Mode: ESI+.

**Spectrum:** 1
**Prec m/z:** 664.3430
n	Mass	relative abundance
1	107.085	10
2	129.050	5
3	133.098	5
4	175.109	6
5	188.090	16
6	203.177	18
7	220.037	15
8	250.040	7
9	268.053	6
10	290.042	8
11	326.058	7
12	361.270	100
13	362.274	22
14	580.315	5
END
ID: Likely formula C31H54NO12P ([M+H]+, ion C31H55NO12P+). Some main peaks are unassigned, so the spectrum may be mixed. Elutes at 370 s.

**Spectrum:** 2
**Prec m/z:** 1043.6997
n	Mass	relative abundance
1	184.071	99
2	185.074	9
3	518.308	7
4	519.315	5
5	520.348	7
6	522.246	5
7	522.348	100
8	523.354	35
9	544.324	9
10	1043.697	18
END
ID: Ion formula C52H105N2O14P2+; adduct and structure open. Some main peaks are unassigned, so the spectrum may be mixed. Elutes at 405 s.

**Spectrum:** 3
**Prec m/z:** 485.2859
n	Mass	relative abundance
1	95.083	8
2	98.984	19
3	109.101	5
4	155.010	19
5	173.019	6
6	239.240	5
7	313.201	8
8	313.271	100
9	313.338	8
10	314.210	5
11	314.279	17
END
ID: Likely the lipid LPG 16:0 (C22H45O9P, [M+H]+). This scan alone may not settle the call. Elutes at 409 s.
Assigned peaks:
- m/z 313.271 C19H37O3+
- m/z 173.019 C3H10O6P+
- m/z 155.010 C3H8O5P+
- m/z 109.101 C8H13+
- m/z 98.984 H4O4P+

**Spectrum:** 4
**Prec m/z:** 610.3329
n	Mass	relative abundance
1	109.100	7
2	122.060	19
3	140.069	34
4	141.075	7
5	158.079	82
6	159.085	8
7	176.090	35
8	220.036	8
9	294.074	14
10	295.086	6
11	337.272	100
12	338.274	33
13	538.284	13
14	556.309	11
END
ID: Tentative composition C28H53NO11P+. Elutes at 378 s.
Assigned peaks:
- m/z 337.272 C21H37O3+
- m/z 294.074 C17H12NO4+
- m/z 220.036 C7H11NO5P+
- m/z 176.090 C7H14NO4+
- m/z 158.079 C7H12NO3+
- m/z 140.069 C7H10NO2+
- m/z 122.060 C7H8NO+
- m/z 109.100 C8H13+

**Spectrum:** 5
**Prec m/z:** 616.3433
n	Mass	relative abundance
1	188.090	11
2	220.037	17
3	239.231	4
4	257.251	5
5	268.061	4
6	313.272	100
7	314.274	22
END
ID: Likely formula C27H54NO12P ([M+H]+, ion C27H55NO12P+). Likely class: Glycerophospholipids. Elutes at 377 s.
Assigned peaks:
- m/z 313.272 C19H37O3+
- m/z 188.090 C8H14NO4+
Chance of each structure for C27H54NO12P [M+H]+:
- CCCCCCCCCCCCCCCC(=O)OCC(O)COP(=O)(O)OCCNCC1(O)OCC(O)C(O)C1O, p=0.23
- CCCCCCCCCCCCCCCC(=O)OC(CO)COP(=O)(O)OCCNCC1(O)OCC(O)C(O)C1O, p=0.10
- none of these, p=0.67

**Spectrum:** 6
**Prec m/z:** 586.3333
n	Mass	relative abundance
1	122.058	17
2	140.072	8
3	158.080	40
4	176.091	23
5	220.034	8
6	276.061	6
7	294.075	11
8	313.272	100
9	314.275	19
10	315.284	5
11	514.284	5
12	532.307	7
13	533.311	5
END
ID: Likely formula C26H52NO11P ([M+H]+, ion C26H53NO11P+). Likely class: Glycerophospholipids. Elutes at 389 s.
Assigned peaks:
- m/z 313.272 C19H37O3+
- m/z 276.061 C10H15NO6P+
- m/z 176.091 C7H14NO4+
- m/z 158.080 C7H12NO3+

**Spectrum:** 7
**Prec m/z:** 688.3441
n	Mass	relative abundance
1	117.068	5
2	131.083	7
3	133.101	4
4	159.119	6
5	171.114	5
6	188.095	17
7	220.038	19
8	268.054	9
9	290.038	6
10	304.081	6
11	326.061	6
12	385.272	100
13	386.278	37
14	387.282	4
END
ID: Tentative composition C33H55NO12P+. Elutes at 369 s.
Assigned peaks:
- m/z 385.272 C25H37O3+
- m/z 326.061 C10H17NO9P+
- m/z 304.081 C15H14NO6+
- m/z 133.101 C10H13+
Chance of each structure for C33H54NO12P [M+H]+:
- CCC=CCC=CCC=CCC=CCC=CCC=CCCC(=O)OC(CO)COP(=O)(O)OCCNCC1(O)OCC(O)C(O)C1O, p=0.33
- CCC=CCC=CCC=CCC=CCC=CCC=CCCC(=O)OCC(O)COP(=O)(O)OCCNCC1(O)OCC(O)C(O)C1O, p=0.14
- none of these, p=0.53

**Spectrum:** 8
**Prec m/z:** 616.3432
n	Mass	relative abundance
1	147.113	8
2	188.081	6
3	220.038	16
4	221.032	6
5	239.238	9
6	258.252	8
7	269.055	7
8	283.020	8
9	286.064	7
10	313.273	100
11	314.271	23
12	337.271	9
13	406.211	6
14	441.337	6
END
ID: Tentative composition C27H55NO12P+. Elutes at 379 s.
Assigned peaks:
- m/z 337.271 C21H37O3+
- m/z 313.273 C19H37O3+
- m/z 283.020 C8H12O9P+
- m/z 269.055 C12H14O5P+

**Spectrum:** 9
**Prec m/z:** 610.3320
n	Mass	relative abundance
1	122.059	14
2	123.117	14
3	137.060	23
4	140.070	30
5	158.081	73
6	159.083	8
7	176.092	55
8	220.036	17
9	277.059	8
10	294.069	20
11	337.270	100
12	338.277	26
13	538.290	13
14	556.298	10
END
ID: Tentative composition C28H53NO11P+. Elutes at 379 s.
Assigned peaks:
- m/z 538.290 C28H45NO7P+
- m/z 220.036 C7H11NO5P+
- m/z 176.092 C7H14NO4+
- m/z 158.081 C7H12NO3+
- m/z 140.070 C7H10NO2+
- m/z 123.117 C9H15+
- m/z 122.059 C7H8NO+

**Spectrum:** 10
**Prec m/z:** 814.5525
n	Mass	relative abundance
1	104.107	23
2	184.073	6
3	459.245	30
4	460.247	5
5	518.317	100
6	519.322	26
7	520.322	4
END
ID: Tentative composition C44H81NO10P+. This scan alone may not settle the call. Elutes at 408 s.
Assigned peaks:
- m/z 184.073 C5H15NO4P+
- m/z 104.107 C5H14NO+

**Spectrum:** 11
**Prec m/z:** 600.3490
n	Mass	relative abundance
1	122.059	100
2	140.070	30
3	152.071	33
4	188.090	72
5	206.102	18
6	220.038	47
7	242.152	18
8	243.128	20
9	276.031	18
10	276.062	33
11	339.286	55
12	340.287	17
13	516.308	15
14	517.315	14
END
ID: Small ions: 140.070 C7H10NO2+, 122.059 C7H8NO+. No confident formula. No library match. Elutes at 393 s.

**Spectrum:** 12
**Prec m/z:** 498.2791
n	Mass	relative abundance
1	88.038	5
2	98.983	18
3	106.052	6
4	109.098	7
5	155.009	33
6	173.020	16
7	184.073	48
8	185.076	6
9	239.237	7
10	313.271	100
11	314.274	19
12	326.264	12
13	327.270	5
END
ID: Ion formula C22H45NO9P+; adduct and structure open. This scan alone may not settle the call. Elutes at 392 s.

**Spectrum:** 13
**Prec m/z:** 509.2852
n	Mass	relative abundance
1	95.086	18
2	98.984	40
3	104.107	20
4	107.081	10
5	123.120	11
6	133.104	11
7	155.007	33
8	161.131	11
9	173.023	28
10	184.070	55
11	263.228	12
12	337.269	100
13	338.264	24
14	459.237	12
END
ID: Small ions: 161.131 C12H17+, 107.081 C3H11N2O2+. No confident formula. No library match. Elutes at 399 s.

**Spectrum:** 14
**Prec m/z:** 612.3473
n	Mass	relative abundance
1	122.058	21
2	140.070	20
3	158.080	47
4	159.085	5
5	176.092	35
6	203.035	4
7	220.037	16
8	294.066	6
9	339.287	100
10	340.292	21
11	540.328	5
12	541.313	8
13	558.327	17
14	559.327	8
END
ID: Tentative composition C28H55NO11P+. Elutes at 399 s.
Assigned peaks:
- m/z 540.328 C25H51NO9P+
- m/z 339.287 C21H39O3+
- m/z 158.080 C7H12NO3+
- m/z 140.070 C7H10NO2+
- m/z 122.058 C7H8NO+

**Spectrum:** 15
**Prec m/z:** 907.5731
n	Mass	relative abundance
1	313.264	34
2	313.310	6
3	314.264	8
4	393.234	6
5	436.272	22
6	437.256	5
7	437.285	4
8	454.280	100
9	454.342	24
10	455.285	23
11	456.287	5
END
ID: Ion formula C42H89N2O14P2+; adduct and structure open. This scan alone may not settle the call. Elutes at 396 s.
Assigned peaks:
- m/z 437.285 C20H41N2O8+

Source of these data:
Sample origin: Mus musculus
MS platform: maXis
Method: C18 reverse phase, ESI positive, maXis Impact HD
Material: duodenum
Treatment: gavage of Glycocholic acid
Extract: methanol-water (7:3)
Health: healthy
Background: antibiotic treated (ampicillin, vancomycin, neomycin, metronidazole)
Data set: Antibiotic Mice All Tissue
Keywords: Antibiotics, Bile Acids, Mice tissue
MassIVE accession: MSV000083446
